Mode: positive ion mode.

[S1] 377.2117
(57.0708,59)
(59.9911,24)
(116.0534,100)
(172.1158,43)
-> Tentative composition C18H37N2S3+. Observed at 41.8 min.
Structure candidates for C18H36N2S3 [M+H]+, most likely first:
  dibutylcarbamothioyl N,N-dibutylcarbamodithioate, CCCCN(CCCC)C(=S)SC(=S)N(CCCC)CCCC, p=0.30
  CC(C)CN(CC(C)C)C(=S)SC(=S)N(CC(C)C)CC(C)C, p=0.13
  not listed, p=0.57
Peaks:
  57.0708: C4H9+
  59.9911: CH2NS+
  116.0534: C5H10NS+
  172.1158: C9H18NS+

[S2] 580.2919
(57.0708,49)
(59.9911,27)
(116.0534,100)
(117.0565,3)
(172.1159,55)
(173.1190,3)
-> By mass alone: 57.0708 C4H9+. Ranked ion formulas (unconfirmed): C30H46NO8S+ 0.20. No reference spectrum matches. Observed at 41.8 min.

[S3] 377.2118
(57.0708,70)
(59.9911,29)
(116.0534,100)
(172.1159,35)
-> Tentative composition C18H37N2S3+. Observed at 41.8 min.
Structure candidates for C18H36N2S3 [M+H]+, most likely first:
  dibutylcarbamothioyl N,N-dibutylcarbamodithioate, CCCCN(CCCC)C(=S)SC(=S)N(CCCC)CCCC, p=0.30
  CC(C)CN(CC(C)C)C(=S)SC(=S)N(CC(C)C)CC(C)C, p=0.13
  not listed, p=0.57
Peaks:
  57.0708: C4H9+
  59.9911: CH2NS+
  116.0534: C5H10NS+
  172.1159: C9H18NS+

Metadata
Source given for the study: environmental samples
Sample metadata: method: hydroxyl derivatization
Project: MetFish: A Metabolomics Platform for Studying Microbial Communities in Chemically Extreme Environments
